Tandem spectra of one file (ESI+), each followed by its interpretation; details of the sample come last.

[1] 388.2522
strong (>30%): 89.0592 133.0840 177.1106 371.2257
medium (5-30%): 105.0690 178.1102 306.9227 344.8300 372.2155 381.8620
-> Best ion formula, uncertain: C16H38NO9+. This scan alone may not settle the call. It comes off at 45 s.

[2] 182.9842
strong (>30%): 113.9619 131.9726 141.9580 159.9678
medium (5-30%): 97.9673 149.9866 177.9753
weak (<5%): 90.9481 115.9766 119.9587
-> Reads as inorganic or metal-containing ion. (p = 0.80). It comes off at 61 s.

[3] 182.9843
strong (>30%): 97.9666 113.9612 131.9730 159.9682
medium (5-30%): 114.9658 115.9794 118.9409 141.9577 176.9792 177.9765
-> Reads as inorganic or metal-containing ion. (p = 0.80). It comes off at 70 s.

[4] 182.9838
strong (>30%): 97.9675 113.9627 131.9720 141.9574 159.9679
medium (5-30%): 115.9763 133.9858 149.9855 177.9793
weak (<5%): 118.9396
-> Reads as inorganic or metal-containing ion. (p = 0.80). It comes off at 71 s.

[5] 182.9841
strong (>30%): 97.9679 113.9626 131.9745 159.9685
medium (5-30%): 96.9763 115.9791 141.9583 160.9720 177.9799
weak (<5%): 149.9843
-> Reads as inorganic or metal-containing ion. (p = 0.80). It comes off at 71 s.

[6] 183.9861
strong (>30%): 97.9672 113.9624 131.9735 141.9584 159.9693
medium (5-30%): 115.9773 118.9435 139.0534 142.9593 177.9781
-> Reads as inorganic or metal-containing ion. (p = 0.80). It comes off at 38 s.

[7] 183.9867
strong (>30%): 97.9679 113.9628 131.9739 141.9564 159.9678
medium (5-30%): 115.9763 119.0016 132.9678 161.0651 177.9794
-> Reads as inorganic or metal-containing ion. (p = 0.80). It comes off at 41 s.

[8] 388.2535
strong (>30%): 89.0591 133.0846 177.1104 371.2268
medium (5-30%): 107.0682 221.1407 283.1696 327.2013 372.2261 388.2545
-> Likely Octaethylene glycol, OCCOCCOCCOCCOCCOCCOCCOCCO (C16H34O9, [M+NH4]+). This scan alone may not settle the call. (p = 0.77). It comes off at 74 s.
Peaks:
  89.0591 = C4H9O2+ from *CCOCCO
  327.2013 = C14H31O8+ from *OCCOCCOCCOCCOCCOCCOCCO
  371.2268 = C16H35O9+
  388.2545 = precursor
Structure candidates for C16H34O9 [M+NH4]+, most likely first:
  Octaethylene glycol, OCCOCCOCCOCCOCCOCCOCCOCCO (77%)
  something else (23%)

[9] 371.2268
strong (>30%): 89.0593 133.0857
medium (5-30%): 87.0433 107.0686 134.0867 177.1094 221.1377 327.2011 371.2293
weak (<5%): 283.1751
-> Likely Octaethylene glycol, OCCOCCOCCOCCOCCOCCOCCOCCO (C16H34O9, [M+H]+). Class: Organooxygen compounds. (p = 0.90). It comes off at 73 s.
Peaks:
  87.0433 = C4H7O2+
  89.0593 = C4H9O2+ from *CCOCCO
  133.0857 = C6H13O3+ from *CCOCCOCCO
  221.1377 = C10H21O5+ from *CCOCCOCCOCCOCCO
  283.1751 = C12H27O7+ from *OCCOCCOCCOCCOCCOCCO
  327.2011 = C14H31O8+
  371.2293 = precursor
Structure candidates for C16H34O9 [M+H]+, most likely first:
  Octaethylene glycol, OCCOCCOCCOCCOCCOCCOCCOCCO (90%)
  something else (10%)

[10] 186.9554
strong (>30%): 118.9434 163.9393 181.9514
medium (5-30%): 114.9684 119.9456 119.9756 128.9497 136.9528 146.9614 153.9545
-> Reads as inorganic or metal-containing ion. (p = 0.80). It comes off at 42 s.

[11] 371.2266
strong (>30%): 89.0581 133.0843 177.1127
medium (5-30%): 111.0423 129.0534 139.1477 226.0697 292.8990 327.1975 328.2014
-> Best ion formula, uncertain: C16H35O9+. This scan alone may not settle the call. Much of the strong signal is not assigned to this ion. It comes off at 46 s.

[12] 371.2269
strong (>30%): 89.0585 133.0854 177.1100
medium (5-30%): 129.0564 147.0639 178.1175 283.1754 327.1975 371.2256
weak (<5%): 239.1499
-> Best ion formula, uncertain: C16H35O9+. This scan alone may not settle the call. It comes off at 72 s.

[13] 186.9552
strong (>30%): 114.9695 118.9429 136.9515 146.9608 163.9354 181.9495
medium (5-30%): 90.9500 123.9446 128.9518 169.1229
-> Reads as inorganic or metal-containing ion. (p = 0.80). It comes off at 40 s.

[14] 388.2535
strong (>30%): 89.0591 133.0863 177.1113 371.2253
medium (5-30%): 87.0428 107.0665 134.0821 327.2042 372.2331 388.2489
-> Likely Octaethylene glycol, OCCOCCOCCOCCOCCOCCOCCOCCO (C16H34O9, [M+NH4]+). (p = 0.89). It comes off at 70 s.
Peaks:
  89.0591 = C4H9O2+ from *CCOCCO
  133.0863 = C6H13O3+ from *CCOCCOCCO
  177.1113 = C8H17O4+ from *CCOCCOCCOCCO
  371.2253 = C16H35O9+
Structure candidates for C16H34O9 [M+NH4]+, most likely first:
  Octaethylene glycol, OCCOCCOCCOCCOCCOCCOCCOCCO (89%)
  something else (11%)

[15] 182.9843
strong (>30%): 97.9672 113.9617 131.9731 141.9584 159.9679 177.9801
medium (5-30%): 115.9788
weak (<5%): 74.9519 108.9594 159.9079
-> Reads as inorganic or metal-containing ion. (p = 0.80). It comes off at 59 s.

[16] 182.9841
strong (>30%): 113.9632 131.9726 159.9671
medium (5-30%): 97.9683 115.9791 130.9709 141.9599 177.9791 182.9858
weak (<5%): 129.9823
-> Reads as inorganic or metal-containing ion. (p = 0.80). It comes off at 38 s.

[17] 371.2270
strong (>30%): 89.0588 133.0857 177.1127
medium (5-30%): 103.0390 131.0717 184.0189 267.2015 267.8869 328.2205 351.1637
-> Likely Octaethylene glycol, OCCOCCOCCOCCOCCOCCOCCOCCO (C16H34O9, [M+H]+). Class: Organooxygen compounds. This scan alone may not settle the call. (p = 0.83). It comes off at 44 s.
Peaks:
  89.0588 = C4H9O2+ from *CCOCCO
  103.0390 = C4H7O3+
  133.0857 = C6H13O3+ from *CCOCCOCCO
  177.1127 = C8H17O4+ from *CCOCCOCCOCCO
Structure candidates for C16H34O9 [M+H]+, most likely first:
  Octaethylene glycol, OCCOCCOCCOCCOCCOCCOCCOCCO (83%)
  something else (17%)

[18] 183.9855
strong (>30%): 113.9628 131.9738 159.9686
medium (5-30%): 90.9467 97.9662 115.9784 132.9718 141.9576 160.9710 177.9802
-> Reads as inorganic or metal-containing ion. (p = 0.80). It comes off at 39 s.

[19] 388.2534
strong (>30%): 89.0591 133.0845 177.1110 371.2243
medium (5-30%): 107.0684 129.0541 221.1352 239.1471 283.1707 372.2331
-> Best ion formula, uncertain: C16H38NO9+. This scan alone may not settle the call. It comes off at 73 s.

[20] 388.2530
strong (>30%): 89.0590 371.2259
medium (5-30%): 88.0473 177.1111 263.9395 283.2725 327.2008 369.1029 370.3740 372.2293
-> [M+NH4]+ of C16H34O9; best candidate, uncertain: Octaethylene glycol, OCCOCCOCCOCCOCCOCCOCCOCCO. (p = 0.52). It comes off at 46 s.
Peaks:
  89.0590 = C4H9O2+
  177.1111 = C8H17O4+
  327.2008 = C14H31O8+
  371.2259 = C16H35O9+
Structure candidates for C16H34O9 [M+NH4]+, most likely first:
  Octaethylene glycol, OCCOCCOCCOCCOCCOCCOCCOCCO (52%)
  something else (48%)

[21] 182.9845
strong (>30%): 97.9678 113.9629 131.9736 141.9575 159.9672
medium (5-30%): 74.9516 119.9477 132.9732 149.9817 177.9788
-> Reads as inorganic or metal-containing ion. (p = 0.80). It comes off at 69 s.

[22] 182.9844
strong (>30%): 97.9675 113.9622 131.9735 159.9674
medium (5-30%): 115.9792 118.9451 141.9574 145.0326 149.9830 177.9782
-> Reads as inorganic or metal-containing ion. (p = 0.80). It comes off at 37 s.

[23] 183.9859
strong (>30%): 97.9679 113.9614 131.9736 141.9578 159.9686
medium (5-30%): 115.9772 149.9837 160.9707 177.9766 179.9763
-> Reads as inorganic or metal-containing ion. (p = 0.80). It comes off at 44 s.

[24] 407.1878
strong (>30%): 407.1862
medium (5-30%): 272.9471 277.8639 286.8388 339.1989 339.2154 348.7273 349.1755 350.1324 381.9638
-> Best ion formula, uncertain: C16H32NaO10+. This scan alone may not settle the call. It comes off at 56 s.

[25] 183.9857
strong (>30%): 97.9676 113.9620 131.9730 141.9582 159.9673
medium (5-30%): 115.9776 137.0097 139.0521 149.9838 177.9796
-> Reads as inorganic or metal-containing ion. (p = 0.80). It comes off at 43 s.

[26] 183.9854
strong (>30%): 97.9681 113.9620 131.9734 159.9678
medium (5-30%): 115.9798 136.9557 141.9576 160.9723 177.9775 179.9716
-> Reads as inorganic or metal-containing ion. (p = 0.80). It comes off at 42 s.

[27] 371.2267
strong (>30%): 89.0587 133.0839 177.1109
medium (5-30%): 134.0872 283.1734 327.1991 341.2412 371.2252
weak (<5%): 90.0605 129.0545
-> Best ion formula, uncertain: C16H35O9+. This scan alone may not settle the call. (p = 0.81). It comes off at 77 s.
Peaks:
  89.0587 = C4H9O2+
  129.0545 = C6H9O3+
  177.1109 = C8H17O4+
  283.1734 = C12H27O7+
  327.1991 = C14H31O8+

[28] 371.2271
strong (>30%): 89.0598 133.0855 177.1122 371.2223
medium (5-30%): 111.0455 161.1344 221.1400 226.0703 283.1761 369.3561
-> Likely Octaethylene glycol, OCCOCCOCCOCCOCCOCCOCCOCCO (C16H34O9, [M+H]+). Class: Organooxygen compounds. This scan alone may not settle the call. (p = 0.83). It comes off at 47 s.
Peaks:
  89.0598 = C4H9O2+ from *CCOCCO
  133.0855 = C6H13O3+ from *CCOCCOCCO
  177.1122 = C8H17O4+ from *CCOCCOCCOCCO
  283.1761 = C12H27O7+ from *OCCOCCOCCOCCOCCOCCO
Structure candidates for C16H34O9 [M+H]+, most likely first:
  Octaethylene glycol, OCCOCCOCCOCCOCCOCCOCCOCCO (83%)
  something else (17%)

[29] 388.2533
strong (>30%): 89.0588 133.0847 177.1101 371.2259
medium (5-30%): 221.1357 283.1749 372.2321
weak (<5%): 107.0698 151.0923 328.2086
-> Likely Octaethylene glycol, OCCOCCOCCOCCOCCOCCOCCOCCO (C16H34O9, [M+NH4]+). This scan alone may not settle the call. (p = 0.78). It comes off at 72 s.
Peaks:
  89.0588 = C4H9O2+ from *CCOCCO
  107.0698 = C4H11O3+ from *OCCOCCO
  283.1749 = C12H27O7+ from *OCCOCCOCCOCCOCCOCCO
  371.2259 = C16H35O9+
Structure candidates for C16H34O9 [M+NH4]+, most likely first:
  Octaethylene glycol, OCCOCCOCCOCCOCCOCCOCCOCCO (78%)
  something else (22%)

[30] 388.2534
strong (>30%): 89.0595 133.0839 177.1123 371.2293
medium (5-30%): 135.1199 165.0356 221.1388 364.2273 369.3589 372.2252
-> Best ion formula, uncertain: C16H38NO9+. It comes off at 47 s.

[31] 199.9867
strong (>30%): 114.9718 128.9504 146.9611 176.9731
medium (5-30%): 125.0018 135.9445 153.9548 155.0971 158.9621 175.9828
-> Reads as inorganic or metal-containing ion. (p = 0.80). It comes off at 50 s.

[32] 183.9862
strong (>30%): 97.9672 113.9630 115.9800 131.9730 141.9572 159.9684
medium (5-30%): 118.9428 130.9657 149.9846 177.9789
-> Reads as inorganic or metal-containing ion. (p = 0.80). It comes off at 37 s.

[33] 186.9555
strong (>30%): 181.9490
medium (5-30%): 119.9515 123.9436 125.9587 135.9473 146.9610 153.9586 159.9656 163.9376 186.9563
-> Reads as inorganic or metal-containing ion. (p = 0.80). It comes off at 41 s.

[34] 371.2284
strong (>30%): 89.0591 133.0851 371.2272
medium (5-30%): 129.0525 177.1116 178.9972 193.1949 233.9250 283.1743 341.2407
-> Best ion formula, uncertain: C16H35O9+. (p = 0.58). It comes off at 48 s.
Peaks:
  89.0591 = C4H9O2+
  133.0851 = C6H13O3+
  177.1116 = C8H17O4+
  193.1949 = C14H25+
  283.1743 = C12H27O7+
  371.2272 = precursor

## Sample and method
Species: Homo sapiens
MS platform: maXis
This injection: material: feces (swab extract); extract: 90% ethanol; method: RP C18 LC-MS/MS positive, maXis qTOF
Title: AMG 500 antibiotics 09222016
Accession: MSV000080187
